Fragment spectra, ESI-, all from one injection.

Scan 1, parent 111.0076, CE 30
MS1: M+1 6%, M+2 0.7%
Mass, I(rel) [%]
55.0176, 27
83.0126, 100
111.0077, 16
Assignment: Ion C5H3O3-, likely [M-H]- of C5H4O3; structure open. RT 5.4 min.
Possible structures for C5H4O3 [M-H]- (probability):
- 3-hydroxy-2H-pyran-2-one, O=c1occcc1O, p=0.07
- 3-Hydroxy-4H-pyran-4-one, O=c1ccocc1O, p=0.04
- none of these, p=0.89
Peaks:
- 55.0176 C3H3O-
- 83.0126 C4H3O2-
- 111.0077 C5H3O3- precursor

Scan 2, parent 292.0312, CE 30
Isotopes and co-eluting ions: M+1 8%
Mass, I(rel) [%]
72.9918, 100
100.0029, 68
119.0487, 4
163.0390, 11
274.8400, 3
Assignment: Low-mass fragments fit 100.0029 C3H2NO3-, 72.9918 C2HO3-. Tentative formulas, best first: C10H14NO5S2- (score 0.50, explains 94%). RT 5.4 min.

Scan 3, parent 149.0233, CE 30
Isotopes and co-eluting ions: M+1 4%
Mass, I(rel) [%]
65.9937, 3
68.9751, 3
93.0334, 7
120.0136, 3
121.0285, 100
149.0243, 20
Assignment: Tentative formulas, best first: C8H5O3- (score 0.83, explains 71%). The first would be C8H6O3 as [M-H]-. If C8H5O3-: main product ions: 121.0285 C7H5O2-, 93.0334 C6H5O-. RT 5.4 min.

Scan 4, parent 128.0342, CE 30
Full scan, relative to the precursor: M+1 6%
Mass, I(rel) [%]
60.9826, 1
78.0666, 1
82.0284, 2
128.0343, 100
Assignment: Composition C5H6NO3-; not identified further. Class: Carboxylic acids and derivatives. A better scan would help confirm this. RT 5.4 min.
Peaks:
- 82.0284 C4H4NO-
- 128.0343 C5H6NO3- precursor

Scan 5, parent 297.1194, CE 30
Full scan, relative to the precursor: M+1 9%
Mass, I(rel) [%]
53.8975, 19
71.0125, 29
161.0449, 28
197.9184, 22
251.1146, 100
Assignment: Composition C11H21O9-; not identified further. RT 5.4 min.

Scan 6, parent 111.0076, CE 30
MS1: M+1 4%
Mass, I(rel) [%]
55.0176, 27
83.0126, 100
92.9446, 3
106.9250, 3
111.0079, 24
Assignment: Ion C5H3O3-, likely [M-H]- of C5H4O3; structure open. RT 5.4 min.
Possible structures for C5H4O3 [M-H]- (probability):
- 3-hydroxy-2H-pyran-2-one, O=c1occcc1O, p=0.07
- 3-Hydroxy-4H-pyran-4-one, O=c1ccocc1O, p=0.04
- none of these, p=0.89
Peaks:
- 55.0176 C3H3O-
- 83.0126 C4H3O2-
- 111.0079 C5H3O3- precursor

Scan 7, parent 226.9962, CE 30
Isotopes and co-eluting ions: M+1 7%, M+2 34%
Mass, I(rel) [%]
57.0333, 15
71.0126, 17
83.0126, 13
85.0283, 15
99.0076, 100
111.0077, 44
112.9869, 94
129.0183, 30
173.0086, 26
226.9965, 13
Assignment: Ion C6H8ClO7-, likely [M-H]- of C6H9ClO7; structure open. RT 5.5 min.
Possible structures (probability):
- O=C1OC(C(O)CO)C2(O)OC12O as [M+Cl]-, p=0.08
- 5-[(1S)-1,2-dihydroxyethyl]-4-hydroperoxyoxolane-2,3-dione, O=C1OC(C(O)CO)C(OO)C1=O as [M+Cl]-, p=0.07
- 5-[(1S)-1,2-dihydroxyethyl]-3,3-dihydroxyoxolane-2,4-dione, O=C1OC(C(O)CO)C(=O)C1(O)O as [M+Cl]-, p=0.06
- O=C(O)C(O)C(O)C(Cl)C(O)C(=O)O as [M-H]- (in silico), p=0.04
- none of these, p=0.75
Peaks:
- 57.0333 C3H5O-
- 71.0126 C3H3O2-
- 83.0126 C4H3O2-
- 85.0283 C4H5O2-
- 99.0076 C4H3O3-
- 111.0077 C5H3O3-
- 112.9869 C4HO4-
- 129.0183 C5H5O4-
- 173.0086 C6H5O6-
- 226.9965 C6H8ClO7- precursor

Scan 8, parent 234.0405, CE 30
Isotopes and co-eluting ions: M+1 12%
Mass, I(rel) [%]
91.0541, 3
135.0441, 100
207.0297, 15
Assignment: Best ion formula, uncertain: C11H8NO5-. RT 5.5 min.
Peaks:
- 135.0441 C8H7O2-

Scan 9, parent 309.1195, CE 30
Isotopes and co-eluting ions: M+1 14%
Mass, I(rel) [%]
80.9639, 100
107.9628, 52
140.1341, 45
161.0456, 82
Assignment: Best ion formula, uncertain: C12H21O9-. A better scan would help confirm this. Some main peaks are unassigned, so the spectrum may be mixed. RT 5.5 min.

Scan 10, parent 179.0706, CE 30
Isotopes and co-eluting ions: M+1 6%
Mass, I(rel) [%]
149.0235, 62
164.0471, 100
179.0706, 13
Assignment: Ion C10H11O3-, likely [M-H]- of C10H12O3; structure open. RT 5.5 min.
Peaks:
- 149.0235 C8H5O3-
- 164.0471 C9H8O3-•
- 179.0706 C10H11O3- precursor

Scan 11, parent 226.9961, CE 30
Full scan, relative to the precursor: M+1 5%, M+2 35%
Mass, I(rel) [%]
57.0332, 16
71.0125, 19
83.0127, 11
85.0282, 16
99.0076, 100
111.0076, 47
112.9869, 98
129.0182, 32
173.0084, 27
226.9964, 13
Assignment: Ion C6H8ClO7-, likely [M-H]- of C6H9ClO7; structure open. RT 5.5 min.
Possible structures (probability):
- O=C1OC(C(O)CO)C2(O)OC12O as [M+Cl]-, p=0.08
- 5-[(1S)-1,2-dihydroxyethyl]-4-hydroperoxyoxolane-2,3-dione, O=C1OC(C(O)CO)C(OO)C1=O as [M+Cl]-, p=0.07
- 5-[(1S)-1,2-dihydroxyethyl]-3,3-dihydroxyoxolane-2,4-dione, O=C1OC(C(O)CO)C(=O)C1(O)O as [M+Cl]-, p=0.06
- O=C(O)C(O)C(O)C(Cl)C(O)C(=O)O as [M-H]- (in silico), p=0.04
- none of these, p=0.75
Peaks:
- 57.0332 C3H5O-
- 71.0125 C3H3O2-
- 83.0127 C4H3O2-
- 85.0282 C4H5O2-
- 99.0076 C4H3O3-
- 111.0076 C5H3O3-
- 112.9869 C4HO4-
- 129.0182 C5H5O4-
- 173.0084 C6H5O6-
- 226.9964 C6H8ClO7- precursor

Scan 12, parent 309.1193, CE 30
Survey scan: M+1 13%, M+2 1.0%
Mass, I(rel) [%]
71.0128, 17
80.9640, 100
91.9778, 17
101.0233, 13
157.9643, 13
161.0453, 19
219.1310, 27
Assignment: Best ion formula, uncertain: C12H21O9-. A better scan would help confirm this. Some main peaks are unassigned, so the spectrum may be mixed. RT 5.5 min.

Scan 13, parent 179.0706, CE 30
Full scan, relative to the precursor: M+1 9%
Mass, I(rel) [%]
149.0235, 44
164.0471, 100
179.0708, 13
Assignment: Ion C10H11O3-, likely [M-H]- of C10H12O3; structure open. RT 5.6 min.
Peaks:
- 149.0235 C8H5O3-
- 164.0471 C9H8O3-•
- 179.0708 C10H11O3- precursor

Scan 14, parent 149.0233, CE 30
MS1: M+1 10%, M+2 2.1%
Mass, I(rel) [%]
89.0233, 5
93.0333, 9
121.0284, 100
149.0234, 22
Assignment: Best ion formula, uncertain: C8H5O3-. RT 5.6 min.
Peaks:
- 93.0333 C6H5O-
- 121.0284 C7H5O2-
- 149.0234 C8H5O3- precursor

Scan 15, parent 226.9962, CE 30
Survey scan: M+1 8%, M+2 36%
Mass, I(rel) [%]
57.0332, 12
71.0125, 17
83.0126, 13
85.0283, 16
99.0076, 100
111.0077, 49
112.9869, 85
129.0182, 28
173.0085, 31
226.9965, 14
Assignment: Ion C6H8ClO7-, likely [M-H]- of C6H9ClO7; structure open. RT 5.6 min.
Possible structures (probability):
- O=C1OC(C(O)CO)C2(O)OC12O as [M+Cl]-, p=0.08
- 5-[(1S)-1,2-dihydroxyethyl]-4-hydroperoxyoxolane-2,3-dione, O=C1OC(C(O)CO)C(OO)C1=O as [M+Cl]-, p=0.07
- 5-[(1S)-1,2-dihydroxyethyl]-3,3-dihydroxyoxolane-2,4-dione, O=C1OC(C(O)CO)C(=O)C1(O)O as [M+Cl]-, p=0.06
- O=C(O)C(O)C(O)C(Cl)C(O)C(=O)O as [M-H]- (in silico), p=0.04
- none of these, p=0.75
Peaks:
- 57.0332 C3H5O-
- 71.0125 C3H3O2-
- 83.0126 C4H3O2-
- 85.0283 C4H5O2-
- 99.0076 C4H3O3-
- 111.0077 C5H3O3-
- 112.9869 C4HO4-
- 129.0182 C5H5O4-
- 173.0085 C6H5O6-
- 226.9965 C6H8ClO7- precursor

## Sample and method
Organism: Arabidopsis thaliana
Mass spectrometer: Thermo Q Exactive HF hybrid Orbitrap
Material: plant tissue
Method: HILIC amide, negative mode
Study: Arabidopsis Nit1 knockout metabolomics
Accession: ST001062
